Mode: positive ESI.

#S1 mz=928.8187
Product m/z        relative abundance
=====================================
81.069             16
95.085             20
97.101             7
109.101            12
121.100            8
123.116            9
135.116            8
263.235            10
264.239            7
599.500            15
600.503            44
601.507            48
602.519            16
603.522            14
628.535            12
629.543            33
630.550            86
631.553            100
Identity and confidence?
Tentative composition C59H108NO6+. Likely class: Glycerolipids. The selected precursor is its M+2 isotope peak. Retention time: 892 s. CE 27.

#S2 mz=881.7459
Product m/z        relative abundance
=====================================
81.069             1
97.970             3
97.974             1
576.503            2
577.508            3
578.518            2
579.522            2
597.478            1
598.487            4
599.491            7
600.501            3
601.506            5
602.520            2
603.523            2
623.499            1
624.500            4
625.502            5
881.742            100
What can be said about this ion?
Tentative composition C55H100NaO6+. The selected precursor is its M+2 isotope peak. Retention time: 892 s. CE 27.

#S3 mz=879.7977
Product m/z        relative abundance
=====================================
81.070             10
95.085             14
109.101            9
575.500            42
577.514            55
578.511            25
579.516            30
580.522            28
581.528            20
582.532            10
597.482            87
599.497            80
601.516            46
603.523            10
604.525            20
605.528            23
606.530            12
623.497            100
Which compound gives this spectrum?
Fragments with one fitting formula: 109.101 C8H13+, 95.085 C7H11+, 81.070 C6H9+. Formula: undetermined. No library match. The spectrum may be mixed. Retention time: 893 s. CE 27.

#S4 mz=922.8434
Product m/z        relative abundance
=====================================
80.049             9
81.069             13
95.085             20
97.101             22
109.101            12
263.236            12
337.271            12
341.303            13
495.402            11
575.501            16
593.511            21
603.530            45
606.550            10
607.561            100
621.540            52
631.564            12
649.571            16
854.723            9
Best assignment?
Fragments with one fitting formula: 109.101 C8H13+, 97.101 C7H13+, 95.085 C7H11+, 81.069 C6H9+, 80.049 C5H6N+. Formula: undetermined. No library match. Retention time: 893 s. CE 27.

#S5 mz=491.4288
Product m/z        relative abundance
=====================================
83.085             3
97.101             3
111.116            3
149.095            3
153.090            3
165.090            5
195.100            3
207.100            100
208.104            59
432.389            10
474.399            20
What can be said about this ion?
[M+NH4]+ of C31H52O3: alpha-TOCHOPHERYL ACETATE, CC(=O)Oc1c(C)c(C)c2c(c1C)CCC(C)(CCCC(C)CCCC(C)CCCC(C)C)O2, or an isomer much like it. Likely class: Prenol lipids. The selected precursor is its M+1 isotope peak. Retention time: 893 s. CE 27.

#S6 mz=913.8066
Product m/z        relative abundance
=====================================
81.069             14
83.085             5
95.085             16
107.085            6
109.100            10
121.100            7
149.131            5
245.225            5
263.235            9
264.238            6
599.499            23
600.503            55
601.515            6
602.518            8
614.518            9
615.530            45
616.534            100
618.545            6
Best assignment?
Tentative composition C58H106NO6+. Retention time: 894 s. CE 27.

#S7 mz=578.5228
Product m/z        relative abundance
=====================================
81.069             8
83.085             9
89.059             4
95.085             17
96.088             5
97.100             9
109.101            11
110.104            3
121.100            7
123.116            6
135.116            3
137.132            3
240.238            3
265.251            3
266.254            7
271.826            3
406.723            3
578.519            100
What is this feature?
Fragments with one fitting formula: 137.132 C10H17+, 135.116 C10H15+, 121.100 C9H13+, 109.101 C8H13+, 97.100 C7H13+, 95.085 C7H11+, 89.059 C4H9O2+, 83.085 C6H11+, 81.069 C6H9+. Often a marker: 89.059 (polyethylene glycol unit); isomers are possible. Formula: undetermined. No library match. Retention time: 894 s. CE 27.

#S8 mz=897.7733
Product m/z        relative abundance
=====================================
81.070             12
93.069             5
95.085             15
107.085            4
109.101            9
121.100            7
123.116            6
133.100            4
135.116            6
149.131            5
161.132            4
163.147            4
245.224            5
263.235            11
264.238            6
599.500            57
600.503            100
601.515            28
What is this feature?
The ion is C57H102NO6+. Likely class: Glycerolipids. The selected precursor is its M+1 isotope peak. Retention time: 896 s. CE 27.

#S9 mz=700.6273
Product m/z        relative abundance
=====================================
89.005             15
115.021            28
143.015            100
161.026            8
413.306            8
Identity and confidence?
Tentative formulas, best first: C42H86NO4S+ (score 0.15, explains 89%). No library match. Retention time: 897 s. CE 27.

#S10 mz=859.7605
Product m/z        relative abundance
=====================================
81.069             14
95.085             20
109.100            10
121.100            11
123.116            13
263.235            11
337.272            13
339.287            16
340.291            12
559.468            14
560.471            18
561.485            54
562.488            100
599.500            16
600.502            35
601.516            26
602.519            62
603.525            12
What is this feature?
The ion is C54H100NO6+. Likely class: Glycerolipids. The selected precursor is its M+1 isotope peak. Retention time: 898 s. CE 27.

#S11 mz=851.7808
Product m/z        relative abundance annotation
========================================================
81.069             9                  C6H9+
83.085             6                  C6H11+
95.085             15                 C7H11+
96.088             7
109.101            9                  C8H13+
239.235            6                  C16H31O+
240.239            6
550.486            11
551.493            22
552.502            41
553.506            54
554.509            39                 C34H68NO4+
575.500            11                 C32H67N2O6+
576.503            49
577.506            100
578.509            90                 C36H68NO4+
579.522            7
605.538            6                  C34H73N2O6+
What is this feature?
Tentative composition C52H103N2O6+. This ion alone may not settle the call. Retention time: 899 s. CE 27.

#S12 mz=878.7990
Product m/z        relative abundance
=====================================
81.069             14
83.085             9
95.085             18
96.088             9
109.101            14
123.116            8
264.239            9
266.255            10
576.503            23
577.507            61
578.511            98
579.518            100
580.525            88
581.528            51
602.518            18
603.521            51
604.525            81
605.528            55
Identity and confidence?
Tentative composition C55H106NO6+. The selected precursor is its M+2 isotope peak. Retention time: 899 s. CE 27.

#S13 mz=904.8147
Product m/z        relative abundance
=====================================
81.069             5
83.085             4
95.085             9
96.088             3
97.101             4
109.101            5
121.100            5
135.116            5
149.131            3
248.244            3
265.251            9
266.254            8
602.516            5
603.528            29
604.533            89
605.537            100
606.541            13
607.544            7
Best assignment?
Fragments with one fitting formula: 95.085 C7H11+, 81.069 C6H9+. Formula: undetermined. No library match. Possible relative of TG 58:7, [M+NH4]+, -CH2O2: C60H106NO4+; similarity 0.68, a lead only. Retention time: 902 s. CE 27.

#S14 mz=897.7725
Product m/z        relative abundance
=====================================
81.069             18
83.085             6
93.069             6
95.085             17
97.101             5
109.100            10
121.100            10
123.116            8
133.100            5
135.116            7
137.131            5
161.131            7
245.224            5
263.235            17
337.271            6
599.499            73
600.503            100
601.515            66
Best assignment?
The ion is C57H102NO6+. Likely class: Glycerolipids. The selected precursor is its M+1 isotope peak. Retention time: 903 s. CE 27.

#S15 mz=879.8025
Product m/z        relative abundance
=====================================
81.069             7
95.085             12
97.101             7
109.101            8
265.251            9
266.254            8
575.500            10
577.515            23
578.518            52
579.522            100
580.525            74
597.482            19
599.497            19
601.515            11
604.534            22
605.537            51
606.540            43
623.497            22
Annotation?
Fragments with one fitting formula: 109.101 C8H13+, 97.101 C7H13+, 95.085 C7H11+, 81.069 C6H9+. Formula: undetermined. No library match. The spectrum may be mixed. Retention time: 903 s. CE 27.

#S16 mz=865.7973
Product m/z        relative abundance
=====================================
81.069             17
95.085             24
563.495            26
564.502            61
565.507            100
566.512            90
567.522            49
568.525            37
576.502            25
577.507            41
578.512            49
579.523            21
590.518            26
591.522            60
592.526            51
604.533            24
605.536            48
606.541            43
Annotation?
Tentative composition C54H106NO6+. The selected precursor is its M+1 isotope peak. Retention time: 903 s. CE 27.

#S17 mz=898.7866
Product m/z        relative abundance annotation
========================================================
81.069             7                  C6H9+
93.069             3
95.085             10                 C7H11+
97.101             3
107.085            3
109.101            6                  C8H13+
121.100            5                  C9H13+
123.116            4                  C9H15+
135.116            5                  C10H15+
149.132            3
163.147            3
245.225            4
263.235            8                  C18H31O+
265.251            6                  C18H33O+
337.271            3
339.287            4
599.500            49                 C39H67O4+
601.515            100                C39H69O4+
Best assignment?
Tentative composition C57H104NO6+. Retention time: 903 s. CE 27.

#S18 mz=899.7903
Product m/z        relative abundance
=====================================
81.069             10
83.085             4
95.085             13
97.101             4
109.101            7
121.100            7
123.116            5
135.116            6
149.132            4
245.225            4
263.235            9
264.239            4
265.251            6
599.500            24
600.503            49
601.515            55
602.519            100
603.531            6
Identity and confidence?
The ion is C57H104NO6+. Likely class: Glycerolipids. The selected precursor is its M+1 isotope peak. Retention time: 904 s. CE 27.

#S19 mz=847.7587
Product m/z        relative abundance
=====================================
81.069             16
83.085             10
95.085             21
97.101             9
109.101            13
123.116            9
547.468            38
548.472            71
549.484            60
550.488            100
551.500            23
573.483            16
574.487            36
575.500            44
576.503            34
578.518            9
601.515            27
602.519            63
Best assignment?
The ion is C53H100NO6+. Likely class: Glycerolipids. The selected precursor is its M+1 isotope peak. Retention time: 904 s. CE 27.

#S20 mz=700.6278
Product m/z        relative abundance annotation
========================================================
89.005             12                 C3H5OS+
115.021            27                 C5H7OS+
143.015            100                C6H7O2S+
161.026            9                  C6H9O3S+
413.306            7
Best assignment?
Tentative composition C42H86NO4S+. Retention time: 904 s. CE 27.
Possible structures for C42H82O4S [M+NH4]+ (probability): CC(C)CCCCCCCCCCCCCCCOC(=O)CCSCCC(=O)OCCCCCCCCCCCCCCCC(C)C: 0.20 | octadecyl 3-(3-octadecoxy-3-oxopropyl)sulfanylpropanoate, CCCCCCCCCCCCCCCCCCOC(=O)CCSCCC(=O)OCCCCCCCCCCCCCCCCCC: 0.11 | CCCCCCCCC(CCCCCCCC)COC(=O)CCSCCC(=O)OCC(CCCCCCCC)CCCCCCCC: 0.07 | none of these: 0.62

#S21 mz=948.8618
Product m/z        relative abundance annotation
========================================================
81.069             26                 C6H9+
95.085             33                 C7H11+
97.100             15                 C7H13+
109.101            17                 C8H13+
116.070            15
123.116            16                 C9H15+
135.115            18                 C10H15+
279.230            19                 C18H31O2+
313.272            15                 C19H37O3+
575.501            56                 C37H67O4+
577.517            50                 C37H69O4+
591.495            44                 C37H67O5+
603.533            27                 C39H71O4+
619.529            27                 C39H71O5+
633.578            63                 C41H77O4+
635.592            91                 C41H79O4+
675.589            30                 C43H79O5+
880.740            100
What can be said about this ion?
The ion is C59H114NO7+. Likely class: Glycerolipids. Retention time: 905 s. CE 27.

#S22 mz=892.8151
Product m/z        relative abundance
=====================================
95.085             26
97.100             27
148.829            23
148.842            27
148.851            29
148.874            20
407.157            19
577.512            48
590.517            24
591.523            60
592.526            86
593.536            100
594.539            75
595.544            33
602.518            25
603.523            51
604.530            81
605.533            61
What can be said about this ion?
Fragments with one fitting formula: 97.100 C7H13+, 95.085 C7H11+. Formula: undetermined. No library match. Retention time: 905 s. CE 27.

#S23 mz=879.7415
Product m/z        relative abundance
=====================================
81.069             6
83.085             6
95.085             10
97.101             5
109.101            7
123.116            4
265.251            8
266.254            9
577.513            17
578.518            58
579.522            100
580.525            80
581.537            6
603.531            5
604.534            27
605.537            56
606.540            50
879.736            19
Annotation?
Fragments with one fitting formula: 109.101 C8H13+, 97.101 C7H13+, 95.085 C7H11+, 83.085 C6H11+, 81.069 C6H9+. Formula: undetermined. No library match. The spectrum may be mixed. Retention time: 906 s. CE 27.

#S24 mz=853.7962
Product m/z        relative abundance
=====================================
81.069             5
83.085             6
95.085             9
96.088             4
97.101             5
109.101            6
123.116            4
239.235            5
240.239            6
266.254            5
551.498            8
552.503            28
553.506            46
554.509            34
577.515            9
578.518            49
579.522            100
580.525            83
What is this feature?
Fragments with one fitting formula: 109.101 C8H13+, 95.085 C7H11+, 83.085 C6H11+, 81.069 C6H9+. Formula: undetermined. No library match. Retention time: 906 s. CE 27.

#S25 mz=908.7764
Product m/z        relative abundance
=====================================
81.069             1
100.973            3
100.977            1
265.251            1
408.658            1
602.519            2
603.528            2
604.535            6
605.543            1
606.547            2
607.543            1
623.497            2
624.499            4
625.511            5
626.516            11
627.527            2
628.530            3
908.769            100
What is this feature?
The ion is C57H104NaO6+. The selected precursor is its M+1 isotope peak. Retention time: 907 s. CE 27.

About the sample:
Organism: Helicoverpa armigera
Instrument: Thermo Fusion Tribrid Orbitrap
Study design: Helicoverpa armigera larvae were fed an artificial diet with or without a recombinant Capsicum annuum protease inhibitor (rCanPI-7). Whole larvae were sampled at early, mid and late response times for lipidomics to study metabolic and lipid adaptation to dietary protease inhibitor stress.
Sample: method: positive mode; medium: artificial diet; treatment: artificial diet with rCanPI-7 protease inhibitor; material: whole larvae; time: early response (0.5-6 h)
Study: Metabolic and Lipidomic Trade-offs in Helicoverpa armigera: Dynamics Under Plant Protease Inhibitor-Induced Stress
